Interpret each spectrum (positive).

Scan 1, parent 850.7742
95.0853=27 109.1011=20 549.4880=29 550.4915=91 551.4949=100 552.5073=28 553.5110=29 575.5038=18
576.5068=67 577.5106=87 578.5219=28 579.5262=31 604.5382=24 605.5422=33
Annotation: Best ion formula, uncertain: C53H102NO6+. What was isolated is the M+2 isotope of that ion. RT 1648 s.

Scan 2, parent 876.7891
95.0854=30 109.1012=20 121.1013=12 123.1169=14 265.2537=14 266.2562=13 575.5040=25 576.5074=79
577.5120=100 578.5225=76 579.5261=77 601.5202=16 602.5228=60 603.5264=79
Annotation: Best ion formula, uncertain: C55H104NO6+. What was isolated is the M+2 isotope of that ion. RT 1648 s.

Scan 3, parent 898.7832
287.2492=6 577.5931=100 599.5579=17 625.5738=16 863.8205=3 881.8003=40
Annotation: Likely formula C57H100O6 ([M+NH4]+, ion C57H104NO6+). Estimated probability 0.83. RT 1646 s.
Assigned peaks: 625.5738 C39H77O5+ | 599.5579 C37H75O5+ | 577.5931 C39H77O2+

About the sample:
Species: Homo sapiens
MS platform: LTQ Velos ETD
Study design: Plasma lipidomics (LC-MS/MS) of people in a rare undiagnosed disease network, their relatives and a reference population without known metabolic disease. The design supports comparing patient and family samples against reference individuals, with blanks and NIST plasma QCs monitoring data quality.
Method: LC-MS/MS lipidomics positive mode
Clinical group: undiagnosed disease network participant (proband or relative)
Material: blood plasma
Dataset: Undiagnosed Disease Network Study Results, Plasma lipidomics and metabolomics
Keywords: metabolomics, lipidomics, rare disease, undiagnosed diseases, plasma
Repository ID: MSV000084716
